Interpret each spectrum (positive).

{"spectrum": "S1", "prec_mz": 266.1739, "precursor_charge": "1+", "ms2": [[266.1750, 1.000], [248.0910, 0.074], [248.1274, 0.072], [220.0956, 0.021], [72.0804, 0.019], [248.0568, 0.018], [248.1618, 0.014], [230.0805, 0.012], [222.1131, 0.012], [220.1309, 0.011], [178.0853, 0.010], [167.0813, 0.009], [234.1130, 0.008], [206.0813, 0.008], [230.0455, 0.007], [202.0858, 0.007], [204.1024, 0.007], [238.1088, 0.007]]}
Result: Tentative composition C15H24NO3+. The call may need more than this one scan. Eluted at 1.7 min.

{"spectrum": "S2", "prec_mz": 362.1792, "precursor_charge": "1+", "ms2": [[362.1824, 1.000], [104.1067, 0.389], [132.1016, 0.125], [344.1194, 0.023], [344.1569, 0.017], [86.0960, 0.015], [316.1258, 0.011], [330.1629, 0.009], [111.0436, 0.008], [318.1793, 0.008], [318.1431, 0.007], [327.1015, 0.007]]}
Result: Candidate ion formulas, none certain: C16H28NO8+ (score 0.72, explains 62%). Small ions: 132.1016 C6H14NO2+, 104.1067 C5H14NO+. Possible markers: 104.1067 (choline). Eluted at 1.4 min.

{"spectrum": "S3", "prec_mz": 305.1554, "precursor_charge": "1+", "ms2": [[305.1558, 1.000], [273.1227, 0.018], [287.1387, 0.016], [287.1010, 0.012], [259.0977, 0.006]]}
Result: Ion formula C12H26NaO7+; adduct and structure open. Another ion of the same compound would help confirm this. Eluted at 3.4 min.

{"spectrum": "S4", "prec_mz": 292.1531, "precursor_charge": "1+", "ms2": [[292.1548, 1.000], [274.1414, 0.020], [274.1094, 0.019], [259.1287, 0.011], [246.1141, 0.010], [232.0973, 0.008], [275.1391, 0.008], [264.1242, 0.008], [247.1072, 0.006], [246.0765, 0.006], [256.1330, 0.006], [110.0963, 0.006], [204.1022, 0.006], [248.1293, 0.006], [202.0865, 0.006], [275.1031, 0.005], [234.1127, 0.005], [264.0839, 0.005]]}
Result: Tentative composition C16H22NO4+. Eluted at 1.1 min.

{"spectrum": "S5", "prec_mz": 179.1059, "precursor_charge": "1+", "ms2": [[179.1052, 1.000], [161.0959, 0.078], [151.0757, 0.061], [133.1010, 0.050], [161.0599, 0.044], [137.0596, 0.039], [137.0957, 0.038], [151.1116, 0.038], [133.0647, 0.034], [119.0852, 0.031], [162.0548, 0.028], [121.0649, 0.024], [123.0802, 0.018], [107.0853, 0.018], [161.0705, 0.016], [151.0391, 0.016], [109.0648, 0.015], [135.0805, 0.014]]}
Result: Mass differences fit H2O to 161.0959, C2H4 to 151.0757, C3H6 to 137.0596, CH2O2 to 133.1010. Small ions: 151.1116 C10H15O+, 137.0957 C9H13O+, 137.0596 C8H9O2+, 133.1010 C10H13+, 123.0802 C8H11O+, 119.0852 C9H11+, 109.0648 C7H9O+, 107.0853 C8H11+. Eluted at 0.9 min.

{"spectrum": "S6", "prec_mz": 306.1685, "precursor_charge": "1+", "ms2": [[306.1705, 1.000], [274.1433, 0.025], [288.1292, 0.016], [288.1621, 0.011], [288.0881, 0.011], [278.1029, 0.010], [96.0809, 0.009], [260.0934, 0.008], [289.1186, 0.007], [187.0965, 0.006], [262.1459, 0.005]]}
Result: Tentative composition C17H24NO4+. The call may need more than this one scan. Eluted at 1.4 min.

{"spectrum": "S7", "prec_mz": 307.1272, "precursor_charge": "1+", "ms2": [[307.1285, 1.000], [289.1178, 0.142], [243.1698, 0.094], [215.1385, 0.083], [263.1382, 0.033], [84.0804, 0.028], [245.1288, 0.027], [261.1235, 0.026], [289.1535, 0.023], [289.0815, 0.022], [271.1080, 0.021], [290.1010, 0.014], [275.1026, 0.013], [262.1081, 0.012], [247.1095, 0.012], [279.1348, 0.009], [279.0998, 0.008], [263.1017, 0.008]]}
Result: Tentative composition C15H19N2O5+. Eluted at 1.8 min.

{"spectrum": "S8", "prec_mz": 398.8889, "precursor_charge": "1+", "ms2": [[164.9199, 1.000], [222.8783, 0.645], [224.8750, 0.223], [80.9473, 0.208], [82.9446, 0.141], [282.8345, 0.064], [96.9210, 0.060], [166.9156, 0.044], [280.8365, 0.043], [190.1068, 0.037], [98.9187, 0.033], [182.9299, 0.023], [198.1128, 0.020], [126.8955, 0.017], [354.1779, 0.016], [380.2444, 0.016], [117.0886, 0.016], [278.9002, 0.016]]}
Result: Reads as inorganic or metal-containing ion. Estimated probability 0.80. Eluted at 0.7 min.

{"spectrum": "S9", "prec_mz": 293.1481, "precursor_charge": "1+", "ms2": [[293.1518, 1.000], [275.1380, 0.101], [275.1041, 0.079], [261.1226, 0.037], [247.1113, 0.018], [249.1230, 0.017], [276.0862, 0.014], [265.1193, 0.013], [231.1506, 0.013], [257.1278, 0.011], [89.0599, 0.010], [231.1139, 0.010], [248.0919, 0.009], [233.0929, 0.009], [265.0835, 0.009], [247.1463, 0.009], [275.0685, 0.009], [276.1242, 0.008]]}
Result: Mass differences fit H2O to 275.1380, CH4O to 261.1226, 2 H2O to 257.1278. Small ions: 89.0599 C4H9O2+. Eluted at 1.8 min.

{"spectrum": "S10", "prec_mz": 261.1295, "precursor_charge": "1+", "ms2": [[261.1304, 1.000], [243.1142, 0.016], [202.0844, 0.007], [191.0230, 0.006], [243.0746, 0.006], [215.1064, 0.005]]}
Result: Ion formula C10H22NaO6+; adduct and structure open. Another ion of the same compound would help confirm this. Eluted at 2.4 min.

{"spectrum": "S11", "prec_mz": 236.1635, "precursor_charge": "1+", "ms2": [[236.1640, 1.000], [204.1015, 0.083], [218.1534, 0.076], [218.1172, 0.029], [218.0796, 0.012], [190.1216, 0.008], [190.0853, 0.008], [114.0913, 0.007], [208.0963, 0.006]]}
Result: Likely formula C14H21NO2 ([M+H]+, ion C14H22NO2+). Eluted at 3.8 min.

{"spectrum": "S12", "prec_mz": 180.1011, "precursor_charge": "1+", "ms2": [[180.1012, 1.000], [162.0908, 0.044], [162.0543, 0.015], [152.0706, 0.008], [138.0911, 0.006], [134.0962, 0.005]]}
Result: Tentatively fusaric acid, CCCCc1ccc(C(=O)O)nc1 (C10H13NO2, [M+H]+). Estimated probability 0.55. Eluted at 0.9 min.
Peak assignments: 180.1012 C10H14NO2+ precursor | 162.0908 C10H12NO+ (H2O lost) | 152.0706 C8H10NO2+ (C2H4 lost) | 138.0911 C8H12NO+ (C2H2O lost) | 134.0962 C9H12N+ (CH2O2 lost)
Possible structures for C10H13NO2 [M+H]+ (probability): fusaric acid, CCCCc1ccc(C(=O)O)nc1 (0.55) | 5-acetyl-1-prop-2-enyl-2,3-dihydropyridin-4-one, C=CCN1C=C(C(C)=O)C(=O)CC1 (0.04) | other (0.41)

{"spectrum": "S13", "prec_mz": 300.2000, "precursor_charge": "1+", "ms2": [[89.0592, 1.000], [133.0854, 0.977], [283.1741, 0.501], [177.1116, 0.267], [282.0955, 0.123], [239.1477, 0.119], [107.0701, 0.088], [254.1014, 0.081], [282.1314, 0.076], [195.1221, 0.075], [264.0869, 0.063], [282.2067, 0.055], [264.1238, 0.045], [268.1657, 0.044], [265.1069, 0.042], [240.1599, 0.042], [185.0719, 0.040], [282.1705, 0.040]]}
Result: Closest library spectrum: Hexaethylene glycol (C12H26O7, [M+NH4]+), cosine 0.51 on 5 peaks; too weak to name it. Mass differences fit NH3 to 283.1741. Small ions: 107.0701 C4H11O3+, 89.0592 C4H9O2+. Possible markers: 89.0592 (polyethylene glycol unit). Eluted at 2.9 min.

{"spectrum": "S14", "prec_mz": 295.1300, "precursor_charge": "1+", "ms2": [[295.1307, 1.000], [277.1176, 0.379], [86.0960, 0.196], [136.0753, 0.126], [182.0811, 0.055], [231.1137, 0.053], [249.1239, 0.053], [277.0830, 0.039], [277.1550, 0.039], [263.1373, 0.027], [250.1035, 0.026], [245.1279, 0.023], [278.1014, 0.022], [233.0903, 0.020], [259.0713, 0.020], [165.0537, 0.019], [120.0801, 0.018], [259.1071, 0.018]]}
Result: Mass differences fit CH2O2 + H2O to 231.1137. Small ions: 136.0753 C8H10NO+, 86.0960 C5H12N+. Possible markers: 136.0753 (tyrosine immonium), 86.0960 (leucine or isoleucine immonium). Eluted at 2.1 min.

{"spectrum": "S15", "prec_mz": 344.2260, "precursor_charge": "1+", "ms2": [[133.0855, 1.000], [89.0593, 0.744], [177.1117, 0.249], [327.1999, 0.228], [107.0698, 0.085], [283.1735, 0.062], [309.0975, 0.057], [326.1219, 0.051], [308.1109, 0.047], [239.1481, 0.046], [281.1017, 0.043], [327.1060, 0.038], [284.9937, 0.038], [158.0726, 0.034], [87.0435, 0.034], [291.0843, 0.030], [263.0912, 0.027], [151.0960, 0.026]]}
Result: [M+NH4]+ of C14H30O8; probably heptaethylene glycol, OCCOCCOCCOCCOCCOCCOCCO or a near isomer. Estimated probability 0.88. Eluted at 3.1 min.
Peak assignments: 327.1999 C14H31O8+ (NH3 lost) | 283.1735 C12H27O7+ (C2H7NO lost) | 239.1481 C10H23O6+ | 177.1117 C8H17O4+ | 133.0855 C6H13O3+ | 107.0698 C4H11O3+ | 89.0593 C4H9O2+
Possible structures for C14H30O8 [M+NH4]+ (probability): heptaethylene glycol, OCCOCCOCCOCCOCCOCCOCCO (0.14) | other (0.86)

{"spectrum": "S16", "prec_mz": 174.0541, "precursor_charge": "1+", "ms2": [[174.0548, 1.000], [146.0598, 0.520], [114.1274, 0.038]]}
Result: Likely formula C10H7NO2 ([M+H]+, ion C10H8NO2+). A better scan would help confirm this. Estimated probability 0.90. Eluted at 2.8 min.
Peak assignments: 174.0548 C10H8NO2+ precursor | 146.0598 C9H8NO+ (CO lost)
Possible structures for C10H7NO2 [M+H]+ (probability): N-Phenylmaleimide, O=C1C=CC(=O)N1c1ccccc1 (0.15) | 5-phenyl-1H-pyrrole-2,3-dione, O=C1C=C(c2ccccc2)NC1=O (0.03) | 2-quinolinecarboxylic acid, O=C(O)c1ccc2ccccc2n1 (0.03) | other (0.79)

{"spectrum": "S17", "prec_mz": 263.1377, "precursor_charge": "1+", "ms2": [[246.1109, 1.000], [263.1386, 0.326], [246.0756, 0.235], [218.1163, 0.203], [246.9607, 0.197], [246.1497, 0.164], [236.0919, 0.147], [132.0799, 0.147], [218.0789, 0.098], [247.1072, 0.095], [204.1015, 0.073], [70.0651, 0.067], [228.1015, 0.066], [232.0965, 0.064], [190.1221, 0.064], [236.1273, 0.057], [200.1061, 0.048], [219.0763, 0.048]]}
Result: Tentative composition C14H19N2O3+. Estimated probability 0.65. Eluted at 1.8 min.
Peak assignments: 263.1386 C14H19N2O3+ precursor | 247.1072 C13H15N2O3+ (CH4 lost) | 246.1109 C14H16NO3+ (NH3 lost) | 236.1273 C13H18NO3+ (HCN lost) | 232.0965 C13H14NO3+ (CH5N lost) | 228.1015 C14H14NO2+ (H2O + NH3 lost) | 219.0763 C11H11N2O3+ (C3H8 lost) | 218.1163 C13H16NO2+ (CH3NO lost) | 204.1015 C12H14NO2+ (C2H5NO lost) | 200.1061 C13H14NO+ (CH5NO2 lost) | 190.1221 C12H16NO+ (C2H3NO2 lost) | 132.0799 C9H10N+ | 70.0651 C4H8N+

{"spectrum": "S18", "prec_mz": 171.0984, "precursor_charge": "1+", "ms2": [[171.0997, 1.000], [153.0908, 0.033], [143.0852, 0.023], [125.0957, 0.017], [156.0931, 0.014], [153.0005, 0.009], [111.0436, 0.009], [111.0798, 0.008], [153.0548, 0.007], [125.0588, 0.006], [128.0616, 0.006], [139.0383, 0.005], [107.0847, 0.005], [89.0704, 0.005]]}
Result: Small ions: 125.0588 C7H9O2+, 111.0436 C6H7O2+. Eluted at 3.6 min.

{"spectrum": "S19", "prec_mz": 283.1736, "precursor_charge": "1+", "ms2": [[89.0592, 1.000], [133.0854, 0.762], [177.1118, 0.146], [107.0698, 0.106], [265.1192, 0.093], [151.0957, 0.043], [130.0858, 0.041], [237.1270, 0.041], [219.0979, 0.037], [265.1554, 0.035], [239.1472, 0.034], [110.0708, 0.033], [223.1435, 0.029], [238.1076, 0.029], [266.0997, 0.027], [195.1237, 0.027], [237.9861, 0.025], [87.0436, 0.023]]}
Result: [M+H]+ of C12H26O7, probably Hexaethylene glycol, OCCOCCOCCOCCOCCOCCO. Class: Organooxygen compounds. Estimated probability 0.82. Eluted at 3.4 min.
Peak assignments: 177.1118 C8H17O4+ (piece *CCOCCOCCOCCO) | 151.0957 C6H15O4+ (piece *OCCOCCOCCO) | 133.0854 C6H13O3+ (piece *CCOCCOCCO) | 107.0698 C4H11O3+ (piece *OCCOCCO) | 89.0592 C4H9O2+ (piece *CCOCCO)
Possible structures for C12H26O7 [M+H]+ (probability): Hexaethylene glycol, OCCOCCOCCOCCOCCOCCO (0.82) | other (0.18)

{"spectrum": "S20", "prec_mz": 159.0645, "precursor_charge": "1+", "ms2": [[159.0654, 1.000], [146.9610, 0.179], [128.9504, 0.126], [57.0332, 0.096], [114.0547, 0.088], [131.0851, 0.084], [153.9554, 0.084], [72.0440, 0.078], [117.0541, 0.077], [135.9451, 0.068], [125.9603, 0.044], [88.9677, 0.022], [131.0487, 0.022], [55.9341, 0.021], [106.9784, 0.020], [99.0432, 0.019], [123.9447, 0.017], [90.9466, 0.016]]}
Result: Likely formula C7H10O4 ([M+H]+, ion C7H11O4+). Eluted at 2.4 min.

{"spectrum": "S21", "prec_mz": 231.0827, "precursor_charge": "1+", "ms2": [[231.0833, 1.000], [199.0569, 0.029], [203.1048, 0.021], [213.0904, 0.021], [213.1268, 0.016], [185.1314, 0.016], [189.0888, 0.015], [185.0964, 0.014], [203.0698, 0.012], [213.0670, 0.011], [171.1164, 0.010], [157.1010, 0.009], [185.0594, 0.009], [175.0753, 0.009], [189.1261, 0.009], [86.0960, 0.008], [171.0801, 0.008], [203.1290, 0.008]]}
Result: Mass differences fit CH4O to 199.0569. Small ions: 171.1164 C13H15+, 157.1010 C12H13+. Eluted at 1.0 min.

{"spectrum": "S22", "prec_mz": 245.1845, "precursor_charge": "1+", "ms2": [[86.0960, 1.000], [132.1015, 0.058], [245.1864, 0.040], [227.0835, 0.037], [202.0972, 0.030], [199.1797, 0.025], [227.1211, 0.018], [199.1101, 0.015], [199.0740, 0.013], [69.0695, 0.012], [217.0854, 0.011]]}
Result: Tentatively H-Leu-Ile-OH, CCC(C)C(NC(=O)C(N)CC(C)C)C(=O)O or a related isomer (C12H24N2O3, [M+H]+). Class: Carboxylic acids and derivatives. Estimated probability 0.52. Eluted at 3.0 min.
Peak assignments: 245.1864 C12H25N2O3+ precursor | 132.1015 C6H14NO2+ | 86.0960 C5H12N+
Possible structures for C12H24N2O3 [M+H]+ (probability): Isoleucylisoleucine, CCC(C)C(N)C(=O)NC(C(=O)O)C(C)CC (0.06) | Leucylleucine, CC(C)CC(N)C(=O)NC(CC(C)C)C(=O)O (0.05) | H-Leu-Ile-OH, CCC(C)C(NC(=O)C(N)CC(C)C)C(=O)O (0.05) | H-Ile-Leu-OH, CCC(C)C(N)C(=O)NC(CC(C)C)C(=O)O (0.04) | other (0.80)

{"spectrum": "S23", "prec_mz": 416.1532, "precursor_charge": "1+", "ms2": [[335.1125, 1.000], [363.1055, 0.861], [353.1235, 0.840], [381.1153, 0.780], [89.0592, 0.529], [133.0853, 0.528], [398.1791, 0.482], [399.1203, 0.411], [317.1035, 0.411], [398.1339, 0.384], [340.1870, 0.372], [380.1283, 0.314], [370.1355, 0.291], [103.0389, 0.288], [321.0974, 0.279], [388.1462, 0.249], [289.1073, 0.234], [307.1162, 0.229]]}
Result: Ion formula C18H26NO10+; adduct and structure open. Eluted at 3.6 min.

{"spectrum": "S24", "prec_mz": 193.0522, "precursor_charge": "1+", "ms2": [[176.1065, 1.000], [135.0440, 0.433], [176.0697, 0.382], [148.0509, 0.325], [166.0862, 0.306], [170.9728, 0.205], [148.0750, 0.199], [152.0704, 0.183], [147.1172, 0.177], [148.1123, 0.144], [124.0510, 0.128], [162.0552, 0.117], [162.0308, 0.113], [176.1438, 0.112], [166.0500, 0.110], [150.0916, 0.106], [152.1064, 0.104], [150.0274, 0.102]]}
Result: Ion formula C7H13O4S+; adduct and structure open. A better scan would help confirm this. Much of the strong signal is not assigned to this ion. Eluted at 1.1 min.

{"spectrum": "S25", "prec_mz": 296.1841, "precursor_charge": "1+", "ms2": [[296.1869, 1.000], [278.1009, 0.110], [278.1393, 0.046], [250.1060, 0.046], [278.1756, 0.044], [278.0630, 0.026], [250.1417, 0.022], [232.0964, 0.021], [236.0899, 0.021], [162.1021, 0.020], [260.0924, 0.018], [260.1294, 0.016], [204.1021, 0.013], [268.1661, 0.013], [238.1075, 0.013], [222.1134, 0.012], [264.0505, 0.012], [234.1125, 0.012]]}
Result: Mass differences fit C2H6O to 250.1417. Small ions: 162.1021 C9H12N3+. Eluted at 2.5 min.

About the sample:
Source given for the study: environmental samples
Mass spectrometer: LTQ Orbitrap Elite
Study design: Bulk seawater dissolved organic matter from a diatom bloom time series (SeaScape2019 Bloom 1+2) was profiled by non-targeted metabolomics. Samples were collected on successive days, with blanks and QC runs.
Preparation in this study: 1 L bulk water filtered (0.2 um), dissolved organic matter extracted by solid phase extraction on PPL (200 mg); LTQ Orbitrap Elite LC-MS.
Sample: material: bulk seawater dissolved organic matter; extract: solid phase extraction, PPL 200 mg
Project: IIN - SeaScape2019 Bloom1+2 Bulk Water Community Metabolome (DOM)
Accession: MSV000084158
